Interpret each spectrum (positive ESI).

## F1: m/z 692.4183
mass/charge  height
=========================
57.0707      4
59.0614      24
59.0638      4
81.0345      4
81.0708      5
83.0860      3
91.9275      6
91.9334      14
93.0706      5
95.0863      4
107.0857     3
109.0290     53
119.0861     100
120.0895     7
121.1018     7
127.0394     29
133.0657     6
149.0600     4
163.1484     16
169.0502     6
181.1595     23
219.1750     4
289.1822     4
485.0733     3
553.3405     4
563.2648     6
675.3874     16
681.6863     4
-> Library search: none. No confident formula. By mass alone: 121.1018 C9H13+, 119.0861 C9H11+, 93.0706 C7H9+, 59.0614 C2H7N2+. RT = 255 s

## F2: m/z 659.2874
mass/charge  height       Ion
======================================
59.0614      42
73.0291      5            C3H5O2+
87.0446      6            C4H7O2+
88.1125      8
89.0604      77
91.9299      7
102.1286     10
110.0810     5
133.0861     28
184.0745     6
334.1968     5
403.6758     5
409.6641     5
459.2830     7
498.9268     6
559.1400     7
614.1573     19
659.2885     100          C33H50NaO8P2+ precursor
-> [M+Na]+ of C33H50O8P2; best candidate, uncertain: CC(C)(C)c1ccc(OP2(=O)OCC3(CO2)COP(=O)(Oc2ccc(C(C)(C)C)cc2C(C)(C)C)OC3)c(C(C)(C)C)c1. Another ion of the same compound would help confirm this. RT = 255 s

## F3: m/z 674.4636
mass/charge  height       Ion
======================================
59.0613      5
71.0501      6            C4H7O+
83.0500      18           C5H7O+
91.9323      4
101.0605     7            C5H9O2+
107.0498     33           C7H7O+ hydroxybenzyl
149.0602     20           C9H9O2+
159.0810     4            C11H11O+
161.0812     9            C7H13O4+
163.1121     58           C11H15O+
164.1156     6
205.1231     4
219.1748     25           C15H23O+
267.1231     100          C14H19O5+
268.1265     8
323.1862     79           C18H27O5+
324.1906     8
415.1766     29
416.1801     5
433.1875     13           C23H29O8+
471.2390     19
472.2428     4
489.2501     27           C27H37O8+ (loss of C12H27N)
490.2513     6
527.3021     35
528.3047     7
545.3124     42           C31H45O8+ (loss of C8H19N)
546.3168     10
-> Likely CC(C)(C)c1cc(CCC(=O)OCC(CO)(CO)COC(=O)CCc2cc(C(C)(C)C)c(O)c(C(C)(C)C)c2)cc(C(C)(C)C)c1O (C39H60O8, [M+NH4]+). RT = 255 s.
Candidates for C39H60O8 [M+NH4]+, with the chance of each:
CC(C)(C)c1cc(CCC(=O)OCC(CO)(CO)COC(=O)CCc2cc(C(C)(C)C)c(O)c(C(C)(C)C)c2)cc(C(C)(C)C)c1O, p=0.76
not listed, p=0.24

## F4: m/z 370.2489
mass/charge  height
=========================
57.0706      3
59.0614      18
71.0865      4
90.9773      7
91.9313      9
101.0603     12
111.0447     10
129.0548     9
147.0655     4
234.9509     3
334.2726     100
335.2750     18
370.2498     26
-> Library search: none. No confident formula. Neutral losses: HCl to 334.2726. By mass alone: 59.0614 C2H7N2+. RT = 256 s

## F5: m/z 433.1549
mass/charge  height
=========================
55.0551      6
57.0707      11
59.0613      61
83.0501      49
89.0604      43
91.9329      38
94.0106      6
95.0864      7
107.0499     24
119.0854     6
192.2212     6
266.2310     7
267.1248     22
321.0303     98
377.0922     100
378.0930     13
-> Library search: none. Formula candidates: C20H25N4O5S+ (78% of fragment height); C28H21N2O3+ (78% of fragment height). Neutral losses: C4H8 to 377.0922. By mass alone: 95.0864 C7H11+, 89.0604 C4H9O2+, 59.0613 C2H7N2+, 57.0707 C4H9+, 55.0551 C4H7+. Possible markers: 89.0604 (polyethylene glycol unit). RT = 256 s

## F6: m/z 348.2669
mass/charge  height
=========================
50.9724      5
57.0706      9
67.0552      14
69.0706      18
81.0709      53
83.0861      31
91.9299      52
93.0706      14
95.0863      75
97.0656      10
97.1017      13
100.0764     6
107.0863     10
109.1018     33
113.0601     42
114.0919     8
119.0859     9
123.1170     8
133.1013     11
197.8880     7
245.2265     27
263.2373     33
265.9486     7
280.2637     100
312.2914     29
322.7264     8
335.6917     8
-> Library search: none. No confident formula. Neutral losses: HCl to 312.2914. By mass alone: 119.0859 C9H11+, 109.1018 C8H13+, 107.0863 C8H11+, 97.1017 C7H13+, 95.0863 C7H11+, 93.0706 C7H9+, 83.0861 C6H11+, 81.0709 C6H9+, 69.0706 C5H9+, 67.0552 C5H7+, 57.0706 C4H9+. RT = 258 s

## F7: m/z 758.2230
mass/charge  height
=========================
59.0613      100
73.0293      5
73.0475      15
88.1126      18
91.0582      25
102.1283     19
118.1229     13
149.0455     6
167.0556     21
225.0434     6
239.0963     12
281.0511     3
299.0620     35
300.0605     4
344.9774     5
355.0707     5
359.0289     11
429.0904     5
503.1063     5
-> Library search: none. No confident formula. By mass alone: 118.1229 C6H16NO+, 102.1283 C6H16N+, 88.1126 C5H14N+, 59.0613 C2H7N2+. RT = 258 s

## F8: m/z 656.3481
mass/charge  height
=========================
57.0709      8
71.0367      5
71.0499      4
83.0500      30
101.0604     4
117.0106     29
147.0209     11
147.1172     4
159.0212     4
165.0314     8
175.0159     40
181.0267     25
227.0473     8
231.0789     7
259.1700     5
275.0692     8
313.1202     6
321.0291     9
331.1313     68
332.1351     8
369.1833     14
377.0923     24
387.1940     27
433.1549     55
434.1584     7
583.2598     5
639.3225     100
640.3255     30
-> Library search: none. No confident formula. Neutral losses: NH3 to 639.3225. By mass alone: 57.0709 C4H9+. RT = 258 s

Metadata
Source: Homo sapiens
Mass spectrometer: Q-Exactive
Preparation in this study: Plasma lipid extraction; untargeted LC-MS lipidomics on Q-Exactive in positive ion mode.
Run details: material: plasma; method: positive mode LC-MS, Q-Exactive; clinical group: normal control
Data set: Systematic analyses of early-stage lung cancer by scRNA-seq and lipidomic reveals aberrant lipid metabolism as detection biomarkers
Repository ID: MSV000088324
